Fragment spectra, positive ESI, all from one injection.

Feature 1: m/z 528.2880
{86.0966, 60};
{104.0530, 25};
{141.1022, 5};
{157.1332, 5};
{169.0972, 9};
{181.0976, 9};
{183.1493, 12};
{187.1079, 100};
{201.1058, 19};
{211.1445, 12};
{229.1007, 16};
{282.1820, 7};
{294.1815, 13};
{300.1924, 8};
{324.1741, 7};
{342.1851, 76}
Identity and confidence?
By mass alone: 169.0972 C8H13N2O2+, 141.1022 C7H13N2O+, 86.0966 C5H12N+. Possible markers: 86.0966 (leucine or isoleucine immonium). Observed at 4.3 min.

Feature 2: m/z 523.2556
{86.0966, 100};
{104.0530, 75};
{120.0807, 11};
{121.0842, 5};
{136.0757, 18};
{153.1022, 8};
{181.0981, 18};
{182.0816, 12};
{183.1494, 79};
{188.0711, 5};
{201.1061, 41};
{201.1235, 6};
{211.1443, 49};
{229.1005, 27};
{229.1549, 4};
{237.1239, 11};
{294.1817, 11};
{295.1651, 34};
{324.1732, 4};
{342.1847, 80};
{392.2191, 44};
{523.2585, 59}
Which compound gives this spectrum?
By mass alone: 136.0757 C8H10NO+, 120.0807 C8H10N+, 86.0966 C5H12N+. Possible markers: 136.0757 (tyrosine immonium), 86.0966 (leucine or isoleucine immonium). Observed at 4.6 min.

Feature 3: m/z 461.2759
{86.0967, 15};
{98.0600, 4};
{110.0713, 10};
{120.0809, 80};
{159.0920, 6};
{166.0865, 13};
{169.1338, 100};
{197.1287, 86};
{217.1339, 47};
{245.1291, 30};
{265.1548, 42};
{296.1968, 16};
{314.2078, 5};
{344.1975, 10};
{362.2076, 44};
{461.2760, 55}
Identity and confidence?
By mass alone: 169.1338 C9H17N2O+, 159.0920 C10H11N2+, 120.0809 C8H10N+, 110.0713 C5H8N3+, 86.0967 C5H12N+. Possible markers: 120.0809 (phenylalanine immonium), 86.0967 (leucine or isoleucine immonium). Tentative formulas, best first: C24H37N4O5+, score 0.23. Observed at 4.7 min.

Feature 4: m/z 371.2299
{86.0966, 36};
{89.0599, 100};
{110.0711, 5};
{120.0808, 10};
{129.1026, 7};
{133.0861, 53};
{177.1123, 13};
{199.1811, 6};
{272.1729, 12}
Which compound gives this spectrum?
Tentative formulas, best first: C17H31N4O5+, score 0.53. The first would be C17H30N4O5 as [M+H]+. If C17H31N4O5+: assigned ions: 199.1811 C11H23N2O+, 129.1026 C6H13N2O+, 120.0808 C8H10N+, 110.0711 C5H8N3+, 86.0966 C5H12N+. Observed at 4.3 min.

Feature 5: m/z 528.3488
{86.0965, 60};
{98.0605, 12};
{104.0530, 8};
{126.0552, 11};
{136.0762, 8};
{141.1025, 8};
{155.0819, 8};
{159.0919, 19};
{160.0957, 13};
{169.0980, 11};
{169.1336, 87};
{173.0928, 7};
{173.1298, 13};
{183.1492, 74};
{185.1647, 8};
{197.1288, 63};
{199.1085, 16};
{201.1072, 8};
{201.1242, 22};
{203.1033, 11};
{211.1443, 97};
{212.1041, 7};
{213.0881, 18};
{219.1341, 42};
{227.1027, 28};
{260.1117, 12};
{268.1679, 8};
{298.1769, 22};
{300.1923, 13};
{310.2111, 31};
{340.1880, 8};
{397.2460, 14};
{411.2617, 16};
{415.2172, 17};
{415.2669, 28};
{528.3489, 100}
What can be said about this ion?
By mass alone: 159.0919 C10H11N2+, 155.0819 C7H11N2O2+, 141.1025 C7H13N2O+, 136.0762 C8H10NO+, 126.0552 C6H8NO2+, 98.0605 C5H8NO+, 86.0965 C5H12N+. Possible markers: 159.0919 (tryptophan immonium), 86.0965 (leucine or isoleucine immonium). Observed at 4.4 min.

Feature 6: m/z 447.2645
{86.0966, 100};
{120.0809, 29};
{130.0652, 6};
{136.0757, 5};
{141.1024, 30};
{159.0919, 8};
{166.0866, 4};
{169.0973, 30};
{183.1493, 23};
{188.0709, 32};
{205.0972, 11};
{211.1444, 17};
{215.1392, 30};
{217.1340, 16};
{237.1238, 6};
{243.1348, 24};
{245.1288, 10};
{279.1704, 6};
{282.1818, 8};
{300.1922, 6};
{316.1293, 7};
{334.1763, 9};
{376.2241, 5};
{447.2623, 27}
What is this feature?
By mass alone: 169.0973 C8H13N2O2+, 159.0919 C10H11N2+, 141.1024 C7H13N2O+, 130.0652 C9H8N+, 120.0809 C8H10N+, 86.0966 C5H12N+. Possible markers: 120.0809 (phenylalanine immonium), 86.0966 (leucine or isoleucine immonium). Tentative formulas, best first: C20H39N4O5S+, score 0.25. Observed at 4.7 min.

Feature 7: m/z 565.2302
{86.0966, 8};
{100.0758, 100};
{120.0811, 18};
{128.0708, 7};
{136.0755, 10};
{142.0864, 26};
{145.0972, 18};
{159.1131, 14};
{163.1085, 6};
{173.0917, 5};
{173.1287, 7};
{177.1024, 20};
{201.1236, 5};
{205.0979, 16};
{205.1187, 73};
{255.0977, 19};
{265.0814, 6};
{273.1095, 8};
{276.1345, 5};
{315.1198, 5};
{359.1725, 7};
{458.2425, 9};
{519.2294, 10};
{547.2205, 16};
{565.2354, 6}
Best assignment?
Neutral losses: H2O to 547.2205. By mass alone: 173.1287 C8H17N2O2+, 173.0917 C7H13N2O3+, 159.1131 C7H15N2O2+, 145.0972 C6H13N2O2+, 142.0864 C7H12NO2+, 128.0708 C6H10NO2+, 120.0811 C8H10N+, 100.0758 C5H10NO+, 86.0966 C5H12N+. Possible markers: 120.0811 (phenylalanine immonium). Tentative formulas, best first: C29H33N4O8+, score 0.18. Observed at 4.2 min.

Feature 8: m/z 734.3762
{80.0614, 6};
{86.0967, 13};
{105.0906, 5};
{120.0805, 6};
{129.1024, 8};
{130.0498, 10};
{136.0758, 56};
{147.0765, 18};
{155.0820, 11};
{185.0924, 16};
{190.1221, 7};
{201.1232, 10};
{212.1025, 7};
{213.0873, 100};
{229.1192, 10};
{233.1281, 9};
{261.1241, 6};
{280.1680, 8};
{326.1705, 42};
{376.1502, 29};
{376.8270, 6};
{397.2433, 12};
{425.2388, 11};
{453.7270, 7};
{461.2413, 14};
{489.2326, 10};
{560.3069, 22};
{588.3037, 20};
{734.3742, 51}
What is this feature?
By mass alone: 155.0820 C7H11N2O2+, 147.0765 C5H11N2O3+, 136.0758 C8H10NO+, 130.0498 C5H8NO3+, 129.1024 C6H13N2O+, 120.0805 C8H10N+, 86.0967 C5H12N+. Possible markers: 136.0758 (tyrosine immonium). Observed at 4.5 min.

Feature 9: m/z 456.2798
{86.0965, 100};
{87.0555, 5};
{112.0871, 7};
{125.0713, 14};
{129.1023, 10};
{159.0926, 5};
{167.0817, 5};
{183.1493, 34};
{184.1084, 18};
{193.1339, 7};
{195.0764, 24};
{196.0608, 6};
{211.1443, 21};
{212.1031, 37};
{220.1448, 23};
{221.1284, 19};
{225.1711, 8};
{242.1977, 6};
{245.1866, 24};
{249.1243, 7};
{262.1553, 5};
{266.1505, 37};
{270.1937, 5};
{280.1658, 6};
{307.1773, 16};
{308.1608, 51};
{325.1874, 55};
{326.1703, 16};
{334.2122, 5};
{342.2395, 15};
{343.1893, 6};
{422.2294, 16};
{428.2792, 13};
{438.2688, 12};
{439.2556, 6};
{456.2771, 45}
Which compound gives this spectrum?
Neutral losses: H2O to 438.2688. By mass alone: 167.0817 C8H11N2O2+, 129.1023 C6H13N2O+, 125.0713 C6H9N2O+, 112.0871 C5H10N3+, 87.0555 C3H7N2O+, 86.0965 C5H12N+. Possible markers: 86.0965 (leucine or isoleucine immonium). Observed at 4.4 min.

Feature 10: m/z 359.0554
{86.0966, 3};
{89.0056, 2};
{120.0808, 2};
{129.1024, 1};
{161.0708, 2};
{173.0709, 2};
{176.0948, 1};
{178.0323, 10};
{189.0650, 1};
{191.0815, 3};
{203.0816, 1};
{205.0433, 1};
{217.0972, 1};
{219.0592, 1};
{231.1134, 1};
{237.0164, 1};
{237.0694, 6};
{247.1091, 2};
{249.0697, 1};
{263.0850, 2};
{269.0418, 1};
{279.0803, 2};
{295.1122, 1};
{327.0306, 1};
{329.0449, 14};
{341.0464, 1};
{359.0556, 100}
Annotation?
Neutral losses: CH2O to 329.0449. By mass alone: 120.0808 C8H10N+, 86.0966 C5H12N+. Possible markers: 120.0808 (phenylalanine immonium), 86.0966 (leucine or isoleucine immonium). Tentative formulas, best first: C13H15N2O8S+, score 0.27. Observed at 4.7 min.

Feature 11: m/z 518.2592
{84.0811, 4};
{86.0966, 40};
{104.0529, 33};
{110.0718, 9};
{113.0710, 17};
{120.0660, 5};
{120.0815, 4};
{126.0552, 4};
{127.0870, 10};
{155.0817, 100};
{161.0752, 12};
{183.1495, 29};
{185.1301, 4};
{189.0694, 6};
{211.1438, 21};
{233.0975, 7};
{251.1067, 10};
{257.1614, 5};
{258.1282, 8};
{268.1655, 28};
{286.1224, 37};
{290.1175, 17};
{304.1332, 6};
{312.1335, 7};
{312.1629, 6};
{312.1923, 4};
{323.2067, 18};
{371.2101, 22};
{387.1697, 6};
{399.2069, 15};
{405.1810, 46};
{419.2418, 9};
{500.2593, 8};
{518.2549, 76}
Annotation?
By mass alone: 155.0817 C7H11N2O2+, 127.0870 C6H11N2O+, 113.0710 C5H9N2O+, 86.0966 C5H12N+. Possible markers: 86.0966 (leucine or isoleucine immonium). Observed at 4.1 min.

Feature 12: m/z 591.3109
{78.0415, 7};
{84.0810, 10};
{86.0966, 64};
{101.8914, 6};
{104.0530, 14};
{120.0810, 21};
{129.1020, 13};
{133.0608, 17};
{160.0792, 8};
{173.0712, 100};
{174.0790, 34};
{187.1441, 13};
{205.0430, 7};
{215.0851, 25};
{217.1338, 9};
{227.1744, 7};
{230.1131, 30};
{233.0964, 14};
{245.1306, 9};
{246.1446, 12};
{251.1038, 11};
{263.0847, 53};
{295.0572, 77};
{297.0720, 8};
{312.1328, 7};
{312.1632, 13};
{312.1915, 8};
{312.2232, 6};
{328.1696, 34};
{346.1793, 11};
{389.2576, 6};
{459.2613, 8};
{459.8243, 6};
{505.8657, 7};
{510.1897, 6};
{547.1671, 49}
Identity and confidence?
By mass alone: 120.0810 C8H10N+, 86.0966 C5H12N+, 84.0810 C5H10N+. Possible markers: 120.0810 (phenylalanine immonium), 86.0966 (leucine or isoleucine immonium). Tentative formulas, best first: C31H47N2O7S+, score 0.15. Observed at 4.4 min.

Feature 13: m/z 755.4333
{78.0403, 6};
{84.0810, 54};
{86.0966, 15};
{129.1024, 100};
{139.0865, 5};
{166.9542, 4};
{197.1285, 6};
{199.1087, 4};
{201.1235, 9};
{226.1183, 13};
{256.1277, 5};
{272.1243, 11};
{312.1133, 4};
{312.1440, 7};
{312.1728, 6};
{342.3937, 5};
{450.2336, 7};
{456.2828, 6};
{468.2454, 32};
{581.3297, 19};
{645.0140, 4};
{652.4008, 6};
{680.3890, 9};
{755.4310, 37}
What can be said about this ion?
By mass alone: 139.0865 C7H11N2O+, 129.1024 C6H13N2O+, 86.0966 C5H12N+, 84.0810 C5H10N+. Possible markers: 84.0810 (lysine or pipecolate immonium). Observed at 4.7 min.

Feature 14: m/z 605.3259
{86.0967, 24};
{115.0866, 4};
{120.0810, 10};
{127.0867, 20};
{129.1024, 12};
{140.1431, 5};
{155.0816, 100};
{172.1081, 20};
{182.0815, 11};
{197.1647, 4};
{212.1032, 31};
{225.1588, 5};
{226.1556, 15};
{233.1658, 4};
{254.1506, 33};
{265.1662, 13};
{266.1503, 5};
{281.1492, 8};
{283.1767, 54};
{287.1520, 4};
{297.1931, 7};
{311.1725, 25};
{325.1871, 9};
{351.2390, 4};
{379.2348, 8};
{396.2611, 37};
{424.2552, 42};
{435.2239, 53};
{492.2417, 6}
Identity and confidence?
By mass alone: 172.1081 C7H14N3O2+, 155.0816 C7H11N2O2+, 140.1431 C9H18N+, 129.1024 C6H13N2O+, 127.0867 C6H11N2O+, 120.0810 C8H10N+, 86.0967 C5H12N+. Possible markers: 86.0967 (leucine or isoleucine immonium). Observed at 4.4 min.

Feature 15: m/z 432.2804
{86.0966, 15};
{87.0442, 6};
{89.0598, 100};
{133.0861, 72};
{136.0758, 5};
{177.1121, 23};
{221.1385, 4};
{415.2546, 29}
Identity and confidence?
Likely Nonaethylene glycol, OCCOCCOCCOCCOCCOCCOCCOCCOCCO (C18H38O10, [M+NH4]+). Likely class: Organooxygen compounds. (p = 0.87). Observed at 4.5 min.
Possible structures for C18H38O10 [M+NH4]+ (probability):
Nonaethylene glycol, OCCOCCOCCOCCOCCOCCOCCOCCOCCO 87%
something else 13%
Assigned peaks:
m/z 87.0442 C4H7O2+
m/z 89.0598 C4H9O2+
m/z 133.0861 C6H13O3+
m/z 177.1121 C8H17O4+
m/z 221.1385 C10H21O5+
m/z 415.2546 C18H39O10+ loss of NH3

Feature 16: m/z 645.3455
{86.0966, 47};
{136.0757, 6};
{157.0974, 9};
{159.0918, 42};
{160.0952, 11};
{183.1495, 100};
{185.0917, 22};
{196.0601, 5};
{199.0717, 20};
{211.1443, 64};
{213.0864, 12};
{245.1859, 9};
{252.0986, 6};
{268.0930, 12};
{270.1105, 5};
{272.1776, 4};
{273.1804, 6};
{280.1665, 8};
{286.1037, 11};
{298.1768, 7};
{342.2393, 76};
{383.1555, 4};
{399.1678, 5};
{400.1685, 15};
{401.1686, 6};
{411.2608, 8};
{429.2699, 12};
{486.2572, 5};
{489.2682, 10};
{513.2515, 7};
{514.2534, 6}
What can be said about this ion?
By mass alone: 159.0918 C10H11N2+, 157.0974 C7H13N2O2+, 136.0757 C8H10NO+, 86.0966 C5H12N+. Possible markers: 159.0918 (tryptophan immonium), 86.0966 (leucine or isoleucine immonium). Tentative formulas, best first: C28H49N6O11+, score 0.10. Observed at 4.6 min.

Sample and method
Organism: Escherichia coli
Mass spectrometer: Q Exactive
This injection: treatment: domoic acid; method: chelomics; strain: Nissle; material: culture extract
Data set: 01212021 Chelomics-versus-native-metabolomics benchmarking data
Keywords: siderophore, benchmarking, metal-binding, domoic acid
